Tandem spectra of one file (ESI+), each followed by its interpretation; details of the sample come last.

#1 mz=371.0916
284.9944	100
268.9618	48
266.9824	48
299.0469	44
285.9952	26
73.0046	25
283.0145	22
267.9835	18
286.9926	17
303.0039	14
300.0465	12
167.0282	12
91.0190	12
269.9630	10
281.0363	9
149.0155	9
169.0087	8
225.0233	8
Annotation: Likely iron adduct ion: FeC14H23N2O6+. This scan alone may not settle the call. Confidence 0.72. tR 6.2 min.

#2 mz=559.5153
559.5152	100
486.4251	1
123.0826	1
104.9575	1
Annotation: Likely inorganic or metal-containing ion. This scan alone may not settle the call. Confidence 0.78. tR 8.7 min.

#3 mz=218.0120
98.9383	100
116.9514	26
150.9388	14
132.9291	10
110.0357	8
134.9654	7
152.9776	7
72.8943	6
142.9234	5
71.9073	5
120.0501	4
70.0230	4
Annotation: Likely inorganic or metal-containing ion. Confidence 0.80. tR 3.0 min.

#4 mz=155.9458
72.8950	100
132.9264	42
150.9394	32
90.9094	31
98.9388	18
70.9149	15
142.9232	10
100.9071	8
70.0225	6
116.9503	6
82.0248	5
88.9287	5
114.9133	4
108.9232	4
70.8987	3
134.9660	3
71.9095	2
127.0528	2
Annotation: Likely inorganic or metal-containing ion. Confidence 0.80. tR 10.0 min.

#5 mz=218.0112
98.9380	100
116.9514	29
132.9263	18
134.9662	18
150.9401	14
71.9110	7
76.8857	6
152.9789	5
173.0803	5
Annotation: Likely inorganic or metal-containing ion. Confidence 0.80. tR 3.4 min.

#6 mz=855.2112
855.2106	100 <C42H40NaO18+ precursor>
355.0587	6
357.0575	5 <C16H14NaO8+>
356.0611	5
359.0168	3
798.5515	3
299.0466	3
803.2206	3 <C41H39O17+>
802.8873	3
851.5825	3
360.0157	3
300.0478	2 <C12H12O9+•>
764.5297	2
284.9947	2 <C3H9O15+>
361.0150	2 <C14H10NaO10+>
783.8740	2
853.0721	2
803.5541	2
Annotation: Ion formula probably C42H40NaO18+. Confidence 0.77. tR 7.6 min.

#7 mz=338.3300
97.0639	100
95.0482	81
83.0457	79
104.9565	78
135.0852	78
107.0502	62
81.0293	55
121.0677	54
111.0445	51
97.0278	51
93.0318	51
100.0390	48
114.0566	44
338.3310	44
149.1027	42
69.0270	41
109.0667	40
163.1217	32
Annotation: Fragments with one fitting formula: 111.0445 C6H7O2+, 100.0390 C4H6NO2+. No confident formula. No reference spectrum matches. tR 6.8 min.

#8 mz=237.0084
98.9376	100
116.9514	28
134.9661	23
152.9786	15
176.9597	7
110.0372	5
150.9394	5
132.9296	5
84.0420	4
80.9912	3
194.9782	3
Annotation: Likely inorganic or metal-containing ion. Confidence 0.80. tR 2.9 min.

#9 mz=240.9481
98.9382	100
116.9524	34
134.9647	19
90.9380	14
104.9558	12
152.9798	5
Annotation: Likely inorganic or metal-containing ion. Confidence 0.80. tR 9.5 min.

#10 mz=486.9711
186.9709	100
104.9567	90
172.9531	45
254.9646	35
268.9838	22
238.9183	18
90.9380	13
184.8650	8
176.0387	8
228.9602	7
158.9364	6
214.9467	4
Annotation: Likely inorganic or metal-containing ion. Confidence 0.80. tR 9.5 min.

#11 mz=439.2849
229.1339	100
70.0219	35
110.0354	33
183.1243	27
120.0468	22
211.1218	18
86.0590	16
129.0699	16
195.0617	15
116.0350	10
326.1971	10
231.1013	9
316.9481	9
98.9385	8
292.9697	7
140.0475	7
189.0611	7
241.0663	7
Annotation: Fragments with one fitting formula: 129.0699 C10H9+, 116.0350 C4H6NO3+. No confident formula. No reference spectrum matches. tR 2.9 min.

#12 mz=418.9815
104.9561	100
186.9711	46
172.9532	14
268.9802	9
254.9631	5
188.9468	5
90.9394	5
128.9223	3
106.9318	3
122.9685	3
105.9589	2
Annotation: Likely inorganic or metal-containing ion. Confidence 0.80. tR 9.5 min.

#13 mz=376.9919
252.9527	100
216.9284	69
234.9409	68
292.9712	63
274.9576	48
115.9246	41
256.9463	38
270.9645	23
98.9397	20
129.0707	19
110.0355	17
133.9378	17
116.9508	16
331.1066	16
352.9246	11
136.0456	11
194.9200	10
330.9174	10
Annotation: Likely inorganic or metal-containing ion. Confidence 0.80. tR 9.8 min.

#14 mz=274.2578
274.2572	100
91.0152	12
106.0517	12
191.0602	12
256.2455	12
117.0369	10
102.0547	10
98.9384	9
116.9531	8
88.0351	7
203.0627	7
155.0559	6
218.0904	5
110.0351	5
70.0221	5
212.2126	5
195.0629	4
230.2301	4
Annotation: Losses from the precursor: H2O to 256.2455. No confident formula. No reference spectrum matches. tR 4.3 min.

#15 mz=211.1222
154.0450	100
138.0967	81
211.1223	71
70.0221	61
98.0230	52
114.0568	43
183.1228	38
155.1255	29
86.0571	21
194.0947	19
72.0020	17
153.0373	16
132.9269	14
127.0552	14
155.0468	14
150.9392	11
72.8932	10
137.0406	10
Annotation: Losses from the precursor: NH3 to 194.0947. No confident formula. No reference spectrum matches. tR 2.6 min.

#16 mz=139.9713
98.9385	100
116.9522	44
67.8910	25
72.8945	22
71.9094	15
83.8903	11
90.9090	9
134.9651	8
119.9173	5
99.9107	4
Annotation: Likely inorganic or metal-containing ion. Confidence 0.80. tR 9.7 min.

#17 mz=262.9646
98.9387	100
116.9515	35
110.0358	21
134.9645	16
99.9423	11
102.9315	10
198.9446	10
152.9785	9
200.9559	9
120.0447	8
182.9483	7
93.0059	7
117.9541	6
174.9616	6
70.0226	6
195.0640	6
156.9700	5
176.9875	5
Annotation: Likely inorganic or metal-containing ion. Confidence 0.80. tR 9.9 min.

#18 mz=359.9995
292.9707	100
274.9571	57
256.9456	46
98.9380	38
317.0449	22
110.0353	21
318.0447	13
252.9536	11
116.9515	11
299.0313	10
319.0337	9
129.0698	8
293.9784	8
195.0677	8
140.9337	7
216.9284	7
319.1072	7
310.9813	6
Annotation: Likely inorganic or metal-containing ion. Confidence 0.80. tR 9.8 min.

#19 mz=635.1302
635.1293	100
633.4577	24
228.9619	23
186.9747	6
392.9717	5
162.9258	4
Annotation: Likely inorganic or metal-containing ion. This scan alone may not settle the call. Confidence 0.78. tR 6.0 min.

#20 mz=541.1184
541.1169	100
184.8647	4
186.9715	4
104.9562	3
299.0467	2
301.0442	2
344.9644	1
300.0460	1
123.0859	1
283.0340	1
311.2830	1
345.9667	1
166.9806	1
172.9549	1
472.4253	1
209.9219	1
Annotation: Likely inorganic or metal-containing ion. This scan alone may not settle the call. Confidence 0.78. tR 7.7 min.

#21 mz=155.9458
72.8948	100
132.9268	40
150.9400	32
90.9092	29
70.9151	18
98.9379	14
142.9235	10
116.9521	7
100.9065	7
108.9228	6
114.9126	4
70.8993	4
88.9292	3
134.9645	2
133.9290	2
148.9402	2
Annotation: Likely inorganic or metal-containing ion. Confidence 0.80. tR 9.6 min.

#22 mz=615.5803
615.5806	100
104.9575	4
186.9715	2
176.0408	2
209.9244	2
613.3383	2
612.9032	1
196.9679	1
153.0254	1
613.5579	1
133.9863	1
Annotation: Likely inorganic or metal-containing ion. Confidence 0.80. tR 9.0 min.

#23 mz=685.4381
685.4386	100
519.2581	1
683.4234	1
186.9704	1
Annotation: Ion formula C42H63NaO4P+; adduct and structure open. Another ion of the same compound would help confirm this. tR 8.2 min.

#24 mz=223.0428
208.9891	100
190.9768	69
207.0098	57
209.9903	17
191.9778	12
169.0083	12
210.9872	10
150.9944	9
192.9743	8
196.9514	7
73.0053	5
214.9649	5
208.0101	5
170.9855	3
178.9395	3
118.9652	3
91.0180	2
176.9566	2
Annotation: Likely inorganic or metal-containing ion. This scan alone may not settle the call. Confidence 0.72. tR 4.0 min.

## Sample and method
Instrument: impact HD
Sample metadata: run type: blank
Project: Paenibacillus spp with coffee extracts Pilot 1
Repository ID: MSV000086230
